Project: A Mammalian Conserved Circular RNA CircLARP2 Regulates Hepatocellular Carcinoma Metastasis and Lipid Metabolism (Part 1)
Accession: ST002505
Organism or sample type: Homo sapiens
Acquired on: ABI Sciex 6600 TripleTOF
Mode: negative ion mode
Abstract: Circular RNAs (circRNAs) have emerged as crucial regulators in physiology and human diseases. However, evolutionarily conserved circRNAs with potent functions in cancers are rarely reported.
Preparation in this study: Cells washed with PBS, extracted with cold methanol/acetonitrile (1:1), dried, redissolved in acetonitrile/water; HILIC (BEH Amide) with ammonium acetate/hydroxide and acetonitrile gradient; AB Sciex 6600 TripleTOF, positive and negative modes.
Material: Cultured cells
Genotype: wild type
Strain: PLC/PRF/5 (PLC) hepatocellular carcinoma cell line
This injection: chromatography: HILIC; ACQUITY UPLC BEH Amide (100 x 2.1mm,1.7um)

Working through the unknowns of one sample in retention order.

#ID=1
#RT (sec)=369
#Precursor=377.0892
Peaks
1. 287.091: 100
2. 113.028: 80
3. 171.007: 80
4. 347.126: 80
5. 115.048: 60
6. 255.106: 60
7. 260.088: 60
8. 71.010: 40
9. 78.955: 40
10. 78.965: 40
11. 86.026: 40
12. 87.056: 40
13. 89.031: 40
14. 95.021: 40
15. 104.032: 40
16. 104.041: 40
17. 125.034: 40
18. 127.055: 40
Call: Ion formula probably C18H17O9-. This scan alone may not settle the call. Much of the strong signal is not assigned to this ion. The spectrum may be mixed.

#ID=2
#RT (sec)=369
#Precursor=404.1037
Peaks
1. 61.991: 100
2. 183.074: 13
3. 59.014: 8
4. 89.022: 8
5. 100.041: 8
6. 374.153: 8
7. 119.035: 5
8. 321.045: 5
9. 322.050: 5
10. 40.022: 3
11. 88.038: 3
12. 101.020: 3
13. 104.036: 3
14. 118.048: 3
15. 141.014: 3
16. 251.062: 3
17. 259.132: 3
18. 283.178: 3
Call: Fragments with one fitting formula: 100.041 C4H6NO2-, 59.014 C2H3O2-.

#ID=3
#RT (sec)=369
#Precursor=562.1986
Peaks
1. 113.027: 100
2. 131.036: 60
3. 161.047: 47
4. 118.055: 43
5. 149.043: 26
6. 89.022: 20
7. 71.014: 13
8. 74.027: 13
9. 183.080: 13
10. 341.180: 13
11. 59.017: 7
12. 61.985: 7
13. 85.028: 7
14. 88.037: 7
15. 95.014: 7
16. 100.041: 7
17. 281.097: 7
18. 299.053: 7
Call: Fragments with one fitting formula: 100.041 C4H6NO2-, 95.014 C5H3O2-, 71.014 C3H3O2-.

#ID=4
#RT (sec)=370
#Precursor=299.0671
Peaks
1. 78.961: 100 [C2NaS-]
2. 193.062: 100 [C9H9N2O3- (CH7NaO2S lost)]
3. 46.996: 75 [CH3S-]
4. 167.041: 75
5. 178.050: 75
6. 207.076: 75
7. 59.013: 50 [C2H3O2-]
8. 128.033: 50 [C3H7NNaO3- (C7H9NO2S lost)]
9. 138.978: 50
10. 150.012: 50
11. 207.088: 50
12. 233.060: 50 [C8H13N2O4S- (C2H3NaO lost)]
13. 281.059: 50 [C10H14N2NaO4S- (H2O lost)]
14. 299.068: 50 [precursor]
15. 72.008: 25 [C2H2NO2-]
16. 127.087: 25
17. 131.042: 25 [C2H8N2NaO3- (C8H8O2S lost)]
18. 143.058: 25 [C7H8N2Na- (C3H8O5S lost)]
Call: Tentatively gamma-Glutamylmethionine, CSCCC(NC(=O)CCC(N)C(=O)O)C(=O)O or a related isomer (C10H18N2O5S, [M+Na-2H]-). This ion alone may not settle the call.

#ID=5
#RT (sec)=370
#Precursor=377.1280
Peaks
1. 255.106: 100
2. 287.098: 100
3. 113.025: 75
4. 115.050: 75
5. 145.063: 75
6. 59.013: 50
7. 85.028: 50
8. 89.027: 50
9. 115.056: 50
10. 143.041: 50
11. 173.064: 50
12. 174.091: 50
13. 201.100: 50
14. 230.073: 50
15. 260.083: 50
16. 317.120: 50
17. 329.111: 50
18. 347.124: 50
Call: Fragments with one fitting formula: 115.056 C9H7-, 113.025 C5H5O3-, 59.013 C2H3O2-.

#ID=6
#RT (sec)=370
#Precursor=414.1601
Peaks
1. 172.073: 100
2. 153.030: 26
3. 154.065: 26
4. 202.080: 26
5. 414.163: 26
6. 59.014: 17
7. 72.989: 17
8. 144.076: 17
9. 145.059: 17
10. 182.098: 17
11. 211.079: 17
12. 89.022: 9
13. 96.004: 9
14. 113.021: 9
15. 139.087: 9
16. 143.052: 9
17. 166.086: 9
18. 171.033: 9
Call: Precursor loses C8H13NO5 to 211.079. Fragments with one fitting formula: 59.014 C2H3O2-.

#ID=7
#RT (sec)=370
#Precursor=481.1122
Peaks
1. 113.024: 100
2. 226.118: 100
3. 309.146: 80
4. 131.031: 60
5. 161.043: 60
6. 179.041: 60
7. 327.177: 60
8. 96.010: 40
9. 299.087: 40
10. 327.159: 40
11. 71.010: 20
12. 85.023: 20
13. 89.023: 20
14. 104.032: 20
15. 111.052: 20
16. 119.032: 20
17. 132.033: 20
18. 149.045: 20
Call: Fragments with one fitting formula: 96.010 C4H2NO2-, 89.023 C3H5O3-.

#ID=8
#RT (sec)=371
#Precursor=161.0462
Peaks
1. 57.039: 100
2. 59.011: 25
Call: The ion is C6H9O5-. This scan alone may not settle the call. Much of the strong signal is not assigned to this ion.

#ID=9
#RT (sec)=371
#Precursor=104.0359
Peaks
1. 74.025: 100 [C2H4NO2- (CH2O lost)]
2. 42.037: 25
3. 45.001: 25
4. 56.015: 25 [C2H2NO- (CH4O2 lost)]
Call: Tentatively SERINE, NC(CO)C(=O)O (C3H7NO3, [M-H]-).
Possible structures for C3H7NO3 [M-H]- (probability): SERINE, NC(CO)C(=O)O: 0.68; something else: 0.32

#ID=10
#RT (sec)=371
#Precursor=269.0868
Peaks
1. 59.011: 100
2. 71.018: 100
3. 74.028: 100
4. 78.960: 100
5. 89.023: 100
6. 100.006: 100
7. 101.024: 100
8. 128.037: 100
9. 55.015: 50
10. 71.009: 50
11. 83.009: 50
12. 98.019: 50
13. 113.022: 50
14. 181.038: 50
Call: The ion is C9H17O9-. This scan alone may not settle the call. Much of the strong signal is not assigned to this ion.

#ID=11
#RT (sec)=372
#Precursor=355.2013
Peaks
1. 242.080: 100 [C9H12N3O5- (C7H15N lost)]
2. 168.045: 63 [C11H6NO- (C5H21N3O4 lost)]
3. 152.999: 32
4. 78.958: 29
5. 59.013: 9
6. 59.017: 9
7. 114.055: 9 [C5H8NO2-]
8. 171.007: 7
9. 145.102: 4
10. 198.126: 4
11. 96.971: 2
12. 127.050: 2
13. 131.044: 2
14. 140.012: 2
15. 145.059: 2
16. 154.026: 2
17. 181.096: 2
18. 183.148: 2
Call: Ion formula probably C16H27N4O5-. This scan alone may not settle the call. The spectrum may be mixed.

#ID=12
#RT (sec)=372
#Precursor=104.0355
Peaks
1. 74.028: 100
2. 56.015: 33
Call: The ion is C3H6NO3-. This scan alone may not settle the call.

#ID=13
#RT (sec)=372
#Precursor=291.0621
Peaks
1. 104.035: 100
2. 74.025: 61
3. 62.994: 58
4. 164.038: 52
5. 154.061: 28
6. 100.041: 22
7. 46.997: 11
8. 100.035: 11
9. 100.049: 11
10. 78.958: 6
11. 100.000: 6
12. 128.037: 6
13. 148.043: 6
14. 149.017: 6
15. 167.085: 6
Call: Fragments with one fitting formula: 104.035 C3H6NO3-, 100.041 C4H6NO2-, 74.025 C2H4NO2-.

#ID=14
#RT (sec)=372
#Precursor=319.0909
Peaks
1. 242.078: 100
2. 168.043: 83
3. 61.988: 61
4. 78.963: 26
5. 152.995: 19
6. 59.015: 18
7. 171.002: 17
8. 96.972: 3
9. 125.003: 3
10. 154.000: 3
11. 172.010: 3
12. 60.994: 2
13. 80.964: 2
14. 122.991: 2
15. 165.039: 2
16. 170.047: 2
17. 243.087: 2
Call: Fragments with one fitting formula: 59.015 C2H3O2-. Candidate ion formulas, none certain: C8H20N2O9P- (85% of fragment height).

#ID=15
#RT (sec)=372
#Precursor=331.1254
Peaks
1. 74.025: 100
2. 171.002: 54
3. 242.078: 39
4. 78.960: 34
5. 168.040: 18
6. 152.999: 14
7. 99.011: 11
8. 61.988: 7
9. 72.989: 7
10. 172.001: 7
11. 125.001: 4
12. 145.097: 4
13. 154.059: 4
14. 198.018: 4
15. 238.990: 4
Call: Fragments with one fitting formula: 168.040 C6H6N3O3-, 74.025 C2H4NO2-.

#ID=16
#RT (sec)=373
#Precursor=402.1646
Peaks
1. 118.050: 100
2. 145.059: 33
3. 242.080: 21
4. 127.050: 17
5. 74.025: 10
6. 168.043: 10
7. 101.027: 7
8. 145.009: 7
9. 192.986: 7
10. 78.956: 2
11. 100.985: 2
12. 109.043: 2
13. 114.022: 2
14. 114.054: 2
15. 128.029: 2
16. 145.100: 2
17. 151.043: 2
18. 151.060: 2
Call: Fragments with one fitting formula: 118.050 C4H8NO3-, 74.025 C2H4NO2-.

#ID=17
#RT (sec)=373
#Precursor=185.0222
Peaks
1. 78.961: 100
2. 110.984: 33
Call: Reads as inorganic or metal-containing ion.

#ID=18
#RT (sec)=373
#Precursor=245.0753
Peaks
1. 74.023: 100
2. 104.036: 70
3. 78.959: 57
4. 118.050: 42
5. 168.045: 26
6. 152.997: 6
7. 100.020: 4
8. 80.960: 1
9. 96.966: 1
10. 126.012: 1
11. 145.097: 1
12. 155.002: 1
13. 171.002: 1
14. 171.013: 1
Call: Ion formula probably C7H12F3N2O4-. This ion alone may not settle the call. Much of the strong signal is not assigned to this ion.

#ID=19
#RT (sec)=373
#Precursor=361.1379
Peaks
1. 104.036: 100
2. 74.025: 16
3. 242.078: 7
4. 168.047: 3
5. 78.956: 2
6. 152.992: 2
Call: Fragments with one fitting formula: 74.025 C2H4NO2-. Candidate ion formulas, none certain: C13H21N4O8- (94% of fragment height).

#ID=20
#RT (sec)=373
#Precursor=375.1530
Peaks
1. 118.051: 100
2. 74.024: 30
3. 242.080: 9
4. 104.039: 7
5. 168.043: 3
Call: Fragments with one fitting formula: 74.024 C2H4NO2-. Candidate ion formulas, none certain: C14H23N4O8- (100% of fragment height).

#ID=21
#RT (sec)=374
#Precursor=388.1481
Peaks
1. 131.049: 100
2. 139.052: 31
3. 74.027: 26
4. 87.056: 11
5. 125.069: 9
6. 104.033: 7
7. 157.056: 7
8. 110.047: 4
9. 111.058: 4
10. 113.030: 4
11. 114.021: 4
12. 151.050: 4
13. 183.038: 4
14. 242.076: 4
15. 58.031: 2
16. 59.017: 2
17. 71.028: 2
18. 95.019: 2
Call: Fragments with one fitting formula: 87.056 C3H7N2O-. Candidate ion formulas, none certain: C14H22N5O8- (80% of fragment height).

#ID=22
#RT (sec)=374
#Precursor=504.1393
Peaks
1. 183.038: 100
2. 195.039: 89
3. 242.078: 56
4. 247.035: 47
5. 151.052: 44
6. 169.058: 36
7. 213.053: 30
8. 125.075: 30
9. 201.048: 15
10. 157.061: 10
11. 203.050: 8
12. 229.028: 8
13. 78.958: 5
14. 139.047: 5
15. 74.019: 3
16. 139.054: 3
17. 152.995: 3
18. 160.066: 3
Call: Candidate ion formulas, none certain: C19H27N3O11P- (94% of fragment height).

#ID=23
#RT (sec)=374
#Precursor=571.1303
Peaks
1. 571.130: 100 [precursor]
2. 134.046: 20
3. 304.028: 15
4. 346.059: 14
5. 460.088: 13
6. 110.034: 10
7. 436.069: 10 [C16H15N5O8P- (C3H9N3O3 lost)]
8. 328.039: 6
9. 210.999: 5
10. 78.959: 3 [O3P-]
11. 195.041: 2
12. 247.042: 2
13. 322.038: 2
14. 192.996: 1
15. 461.083: 1
16. 569.328: 1
17. 96.967: 1
18. 169.063: 1
Call: Likely formula C19H25N8O11P ([M-H]-, ion C19H24N8O11P-).
Possible structures for C19H25N8O11P [M-H]- (probability): CpA, Nc1ccn(C2OC(CO)C(OP(=O)(O)OCC3OC(n4cnc5c(N)ncnc54)C(O)C3O)C2O)c(=O)n1: 0.07; Nc1ccn(C2OC(COP(=O)(O)OC3C(CO)OC(n4cnc5c(N)ncnc54)C3O)C(O)C2O)c(=O)n1: 0.05; Nc1ccn(C2OC(CO)C(O)C2OP(=O)(O)OCC2OC(n3cnc4c(N)ncnc43)C(O)C2O)c(=O)n1: 0.03; something else: 0.85

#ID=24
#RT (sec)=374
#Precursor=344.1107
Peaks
1. 87.009: 100 [C3H3O3-]
2. 111.021: 16 [C4H3N2O2-]
3. 212.064: 12
4. 145.098: 8 [C6H13N2O2- (C7H5NO6 lost)]
5. 242.080: 8
6. 78.961: 4
7. 100.038: 4
8. 152.987: 4
9. 194.053: 4
10. 203.098: 4
Call: Ion formula probably C13H18N3O8-. This scan alone may not settle the call.

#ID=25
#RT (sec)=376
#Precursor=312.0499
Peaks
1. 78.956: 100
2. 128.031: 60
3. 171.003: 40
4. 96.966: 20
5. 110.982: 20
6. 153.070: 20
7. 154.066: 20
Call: Candidate ion formulas, none certain: C12H14N3O3S2- (100% of fragment height).
